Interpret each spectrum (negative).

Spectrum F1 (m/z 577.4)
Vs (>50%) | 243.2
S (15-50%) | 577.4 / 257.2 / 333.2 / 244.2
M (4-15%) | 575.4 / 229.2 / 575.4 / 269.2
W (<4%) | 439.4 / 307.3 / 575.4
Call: Ion formula probably C34H57O7-. This ion alone may not settle the call. Estimated probability 0.54. RT 558 s.

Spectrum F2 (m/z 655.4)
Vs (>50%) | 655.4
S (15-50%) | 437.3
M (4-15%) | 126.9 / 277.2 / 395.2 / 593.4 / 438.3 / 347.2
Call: Ion formula probably C39H59O8-. This scan alone may not settle the call. RT 550 s.

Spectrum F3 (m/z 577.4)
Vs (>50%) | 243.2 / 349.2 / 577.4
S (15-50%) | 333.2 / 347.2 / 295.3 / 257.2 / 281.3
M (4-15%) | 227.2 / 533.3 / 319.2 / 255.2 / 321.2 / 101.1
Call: Ion formula probably C34H57O7-. This ion alone may not settle the call. RT 551 s.

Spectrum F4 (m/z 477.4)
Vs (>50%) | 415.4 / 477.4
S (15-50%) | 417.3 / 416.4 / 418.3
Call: Ion formula probably C29H49O5-. This scan alone may not settle the call. RT 547 s.

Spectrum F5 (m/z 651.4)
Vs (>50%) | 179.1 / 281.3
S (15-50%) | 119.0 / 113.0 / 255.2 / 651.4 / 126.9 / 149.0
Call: Ion formula probably C37H63O9-. This scan alone may not settle the call. RT 549 s.

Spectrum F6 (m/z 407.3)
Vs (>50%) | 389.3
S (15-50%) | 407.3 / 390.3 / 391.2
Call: Ion formula probably C24H39O3S-. This scan alone may not settle the call. RT 553 s.

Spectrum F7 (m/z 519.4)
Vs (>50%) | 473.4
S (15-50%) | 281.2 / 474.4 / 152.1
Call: Ion formula C28H55O8-; adduct and structure open. This scan alone may not settle the call. RT 545 s.

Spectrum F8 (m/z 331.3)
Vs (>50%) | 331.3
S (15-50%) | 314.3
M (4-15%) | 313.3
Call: Ion formula C22H35O2-; adduct and structure open. This scan alone may not settle the call. RT 545 s.

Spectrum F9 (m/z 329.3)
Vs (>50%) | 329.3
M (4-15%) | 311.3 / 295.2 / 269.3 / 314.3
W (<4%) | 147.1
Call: Ion formula probably C20H41OS-. This scan alone may not settle the call. RT 541 s.

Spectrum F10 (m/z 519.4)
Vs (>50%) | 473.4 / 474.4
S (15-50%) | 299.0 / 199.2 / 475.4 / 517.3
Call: Ion formula C28H55O8-; adduct and structure open. This scan alone may not settle the call. RT 560 s.

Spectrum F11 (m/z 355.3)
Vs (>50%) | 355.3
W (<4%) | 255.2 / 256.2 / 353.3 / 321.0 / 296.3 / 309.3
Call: Ion formula C22H43O3-; adduct and structure open. This scan alone may not settle the call. RT 543 s.

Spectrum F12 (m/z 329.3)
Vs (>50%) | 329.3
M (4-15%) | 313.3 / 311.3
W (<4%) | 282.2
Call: Ion formula probably C20H41OS-. This scan alone may not settle the call. Estimated probability 0.70. RT 543 s.

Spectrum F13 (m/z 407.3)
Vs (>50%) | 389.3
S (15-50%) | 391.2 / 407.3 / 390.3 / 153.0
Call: Ion formula probably C20H39O8-. This scan alone may not settle the call. RT 543 s.

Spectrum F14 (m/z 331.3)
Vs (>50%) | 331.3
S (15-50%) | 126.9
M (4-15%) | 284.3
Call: Ion formula C22H35O2-; adduct and structure open. This scan alone may not settle the call. RT 547 s.

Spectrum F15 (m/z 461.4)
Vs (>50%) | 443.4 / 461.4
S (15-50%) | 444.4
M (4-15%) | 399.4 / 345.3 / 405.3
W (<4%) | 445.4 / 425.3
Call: Ion formula C29H49O4-; adduct and structure open. This scan alone may not settle the call. Estimated probability 0.97. RT 550 s.

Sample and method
Organism: Asparagopsis taxiformis
Acquired on: Bruker timsTOF
This injection: sampling year: 2023; material: gametophyte thalli; time: Summer; chromatography: Reversed phase; Phenomenex Kinetex C18 (50 x 2.1mm,1.7um); temp: 28
Study: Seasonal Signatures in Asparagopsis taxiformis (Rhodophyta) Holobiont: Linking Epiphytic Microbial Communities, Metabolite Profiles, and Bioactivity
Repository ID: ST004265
